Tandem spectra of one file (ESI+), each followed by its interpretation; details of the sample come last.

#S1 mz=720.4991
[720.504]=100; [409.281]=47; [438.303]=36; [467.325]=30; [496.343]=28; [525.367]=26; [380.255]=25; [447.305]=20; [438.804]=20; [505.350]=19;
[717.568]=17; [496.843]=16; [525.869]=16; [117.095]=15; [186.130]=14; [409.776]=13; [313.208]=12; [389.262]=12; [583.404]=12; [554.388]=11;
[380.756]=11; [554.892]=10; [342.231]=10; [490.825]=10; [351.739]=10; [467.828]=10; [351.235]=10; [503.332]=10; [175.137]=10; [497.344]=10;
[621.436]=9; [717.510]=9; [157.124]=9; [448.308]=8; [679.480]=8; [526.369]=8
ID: Tentative formulas, best first: C41H71NO7P+ (69% of fragment height). Retention 9.5 min.

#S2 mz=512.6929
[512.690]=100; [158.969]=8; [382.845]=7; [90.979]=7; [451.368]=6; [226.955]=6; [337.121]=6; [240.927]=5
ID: Likely inorganic or metal-containing ion. A better scan would help confirm this. Estimated probability 0.64. Retention 9.4 min.

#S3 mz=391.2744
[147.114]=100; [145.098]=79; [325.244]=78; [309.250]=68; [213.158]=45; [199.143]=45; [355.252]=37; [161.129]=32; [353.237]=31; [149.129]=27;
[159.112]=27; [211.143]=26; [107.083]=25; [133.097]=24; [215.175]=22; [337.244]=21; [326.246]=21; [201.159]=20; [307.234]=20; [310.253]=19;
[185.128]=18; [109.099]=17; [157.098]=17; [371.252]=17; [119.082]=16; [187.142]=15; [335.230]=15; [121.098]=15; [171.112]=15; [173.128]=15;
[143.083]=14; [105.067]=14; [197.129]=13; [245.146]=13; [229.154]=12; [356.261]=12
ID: Precursor loses 2 H2O to 355.252, 3 H2O to 337.244. Retention 5.7 min.

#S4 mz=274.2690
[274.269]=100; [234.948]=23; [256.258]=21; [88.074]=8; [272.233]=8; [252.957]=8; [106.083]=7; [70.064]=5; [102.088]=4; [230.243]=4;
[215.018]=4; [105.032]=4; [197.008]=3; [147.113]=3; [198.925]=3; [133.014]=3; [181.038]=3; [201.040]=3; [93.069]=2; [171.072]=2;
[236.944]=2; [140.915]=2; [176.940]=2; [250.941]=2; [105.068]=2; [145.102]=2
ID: Precursor loses H2O to 256.258. By mass alone: 70.064 C4H8N+. Possible markers: 70.064 (proline immonium). Retention 5.3 min.

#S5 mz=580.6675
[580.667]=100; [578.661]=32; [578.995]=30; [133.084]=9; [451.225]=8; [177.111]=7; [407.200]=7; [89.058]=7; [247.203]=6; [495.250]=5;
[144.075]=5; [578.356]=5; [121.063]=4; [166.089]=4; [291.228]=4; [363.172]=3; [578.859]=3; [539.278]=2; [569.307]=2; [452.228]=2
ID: By mass alone: 144.075 C5H10N3O2+, 89.058 C4H9O2+. Possible markers: 89.058 (polyethylene glycol unit). Retention 6.9 min.

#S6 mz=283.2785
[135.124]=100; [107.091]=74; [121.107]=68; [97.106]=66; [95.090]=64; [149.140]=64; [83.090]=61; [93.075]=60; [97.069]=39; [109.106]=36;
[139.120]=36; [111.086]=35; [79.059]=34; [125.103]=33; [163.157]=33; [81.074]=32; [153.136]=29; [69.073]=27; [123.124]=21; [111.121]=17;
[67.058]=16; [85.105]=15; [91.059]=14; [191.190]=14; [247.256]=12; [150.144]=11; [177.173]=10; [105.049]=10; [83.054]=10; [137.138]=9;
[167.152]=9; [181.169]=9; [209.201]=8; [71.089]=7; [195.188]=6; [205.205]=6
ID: Precursor loses 2 H2O to 247.256. Retention 7.2 min.

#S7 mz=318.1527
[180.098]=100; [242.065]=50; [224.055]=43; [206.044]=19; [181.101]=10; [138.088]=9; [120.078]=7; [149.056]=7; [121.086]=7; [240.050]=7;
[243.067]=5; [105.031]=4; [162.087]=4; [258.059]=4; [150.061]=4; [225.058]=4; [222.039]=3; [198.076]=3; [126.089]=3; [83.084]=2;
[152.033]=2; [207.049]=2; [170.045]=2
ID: Ion formula probably C17H21N2O4+. What was isolated is the M+1 isotope of that ion. Retention 5.4 min.

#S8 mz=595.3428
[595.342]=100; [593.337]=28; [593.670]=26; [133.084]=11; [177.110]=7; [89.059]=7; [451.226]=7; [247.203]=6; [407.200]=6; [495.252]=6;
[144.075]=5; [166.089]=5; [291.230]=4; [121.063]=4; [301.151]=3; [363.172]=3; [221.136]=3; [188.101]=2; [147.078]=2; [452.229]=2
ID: By mass alone: 144.075 C5H10N3O2+, 89.059 C4H9O2+. Possible markers: 89.059 (polyethylene glycol unit). Retention 6.8 min.

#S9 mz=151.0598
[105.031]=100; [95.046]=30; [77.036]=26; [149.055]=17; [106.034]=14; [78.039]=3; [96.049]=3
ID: Ion C6H7N4O+, likely [M+H]+ of C6H6N4O; structure open. A better scan would help confirm this. Estimated probability 0.80. Retention 6.0 min.

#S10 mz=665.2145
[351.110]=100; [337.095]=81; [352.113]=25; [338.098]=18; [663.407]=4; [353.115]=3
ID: Tentative formulas, best first: C42H33O8+ (91% of fragment height). Retention 6.3 min.

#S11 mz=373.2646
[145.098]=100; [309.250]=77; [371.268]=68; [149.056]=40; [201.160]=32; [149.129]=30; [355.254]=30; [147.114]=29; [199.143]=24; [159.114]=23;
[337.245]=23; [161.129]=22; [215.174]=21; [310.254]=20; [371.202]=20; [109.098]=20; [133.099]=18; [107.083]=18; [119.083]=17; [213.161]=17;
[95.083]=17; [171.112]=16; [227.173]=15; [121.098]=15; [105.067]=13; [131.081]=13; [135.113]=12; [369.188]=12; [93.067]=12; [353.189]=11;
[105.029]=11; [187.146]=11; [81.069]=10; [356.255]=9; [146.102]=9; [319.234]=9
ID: Precursor loses H2O to 355.254, 2 H2O to 337.245, CH2O2 + H2O to 309.250. Retention 5.6 min.

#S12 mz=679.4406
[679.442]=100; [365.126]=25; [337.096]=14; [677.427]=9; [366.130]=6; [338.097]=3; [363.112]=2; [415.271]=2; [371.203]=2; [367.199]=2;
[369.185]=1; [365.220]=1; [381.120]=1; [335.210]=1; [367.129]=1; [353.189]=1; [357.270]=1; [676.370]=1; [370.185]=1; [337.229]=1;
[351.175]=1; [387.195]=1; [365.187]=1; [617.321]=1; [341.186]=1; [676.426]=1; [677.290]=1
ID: Tentative formulas, best first: C38H63O10+ (92% of fragment height). Retention 5.9 min.

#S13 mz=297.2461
[183.141]=100; [169.125]=84; [95.086]=66 (C7H11+); [169.161]=45; [109.102]=42 (C8H13+ (C10H20O3 lost)); [81.071]=35 (C6H9+); [155.145]=21 (C10H19O+ (C8H14O2 lost)); [135.118]=20 (C10H15+ (C8H18O3 lost)); [121.103]=18 (C9H13+ (C9H20O3 lost)); [107.087]=17 (C8H11+ (C10H22O3 lost));
[93.071]=16 (C7H9+); [251.241]=16; [97.102]=11 (C7H13+); [67.055]=11 (C5H7+); [149.134]=10 (C11H17+ (C7H16O3 lost)); [79.055]=9 (C6H7+); [184.144]=9; [279.237]=9; [123.118]=8 (C9H15+ (C9H18O3 lost)); [159.119]=8;
[113.062]=8; [141.129]=8 (C9H17O+ (C9H16O2 lost)); [153.130]=7; [105.072]=7; [145.103]=7 (C11H13+ (C7H20O3 lost)); [297.248]=6; [127.076]=6 (C7H11O2+ (C11H22O lost)); [233.229]=6 (C17H29+ (CH2O2 + H2O lost)); [147.119]=6; [217.077]=6;
[97.067]=5; [170.130]=5; [71.016]=5; [96.089]=5; [137.135]=5; [215.026]=5
ID: The ion is C18H33O3+. Estimated probability 1.00. Retention 7.0 min.

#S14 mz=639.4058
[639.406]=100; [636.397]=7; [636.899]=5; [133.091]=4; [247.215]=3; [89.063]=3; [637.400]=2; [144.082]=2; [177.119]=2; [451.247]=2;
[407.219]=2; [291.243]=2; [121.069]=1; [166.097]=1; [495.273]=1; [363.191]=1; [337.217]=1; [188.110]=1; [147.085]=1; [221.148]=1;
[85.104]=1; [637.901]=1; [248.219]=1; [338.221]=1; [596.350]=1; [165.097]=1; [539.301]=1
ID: Ion formula probably C33H60NaO10+. Another ion of the same compound would help confirm this. Retention 6.9 min.

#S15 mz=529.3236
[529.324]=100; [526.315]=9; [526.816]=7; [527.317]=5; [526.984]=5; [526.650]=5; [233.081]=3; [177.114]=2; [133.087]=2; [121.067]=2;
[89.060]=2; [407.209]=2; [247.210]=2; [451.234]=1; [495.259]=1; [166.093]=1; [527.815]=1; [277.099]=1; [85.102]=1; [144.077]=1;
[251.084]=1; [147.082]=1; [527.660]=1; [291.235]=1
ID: Ion formula probably C26H51NaO7P+. Another ion of the same compound would help confirm this. Retention 7.0 min.

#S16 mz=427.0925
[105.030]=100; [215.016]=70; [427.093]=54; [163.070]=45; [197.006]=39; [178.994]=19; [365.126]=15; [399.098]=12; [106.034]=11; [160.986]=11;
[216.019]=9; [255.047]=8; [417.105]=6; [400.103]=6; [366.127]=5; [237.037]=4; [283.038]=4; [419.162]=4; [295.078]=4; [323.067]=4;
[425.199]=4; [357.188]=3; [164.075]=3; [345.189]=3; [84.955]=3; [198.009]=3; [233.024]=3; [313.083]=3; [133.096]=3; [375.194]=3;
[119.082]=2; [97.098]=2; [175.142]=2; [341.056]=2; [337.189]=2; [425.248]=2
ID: Tentative formulas, best first: C16H19N4O8S+ (81% of fragment height). Precursor loses CO to 399.098. Retention 6.6 min.

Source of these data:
Source: Homo sapiens
Acquired on: impact
Study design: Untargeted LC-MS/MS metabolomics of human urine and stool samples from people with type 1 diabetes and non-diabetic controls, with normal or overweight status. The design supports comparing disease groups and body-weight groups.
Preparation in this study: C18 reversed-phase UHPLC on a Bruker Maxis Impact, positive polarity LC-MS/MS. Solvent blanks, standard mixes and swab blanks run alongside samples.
Material: Urine
Method: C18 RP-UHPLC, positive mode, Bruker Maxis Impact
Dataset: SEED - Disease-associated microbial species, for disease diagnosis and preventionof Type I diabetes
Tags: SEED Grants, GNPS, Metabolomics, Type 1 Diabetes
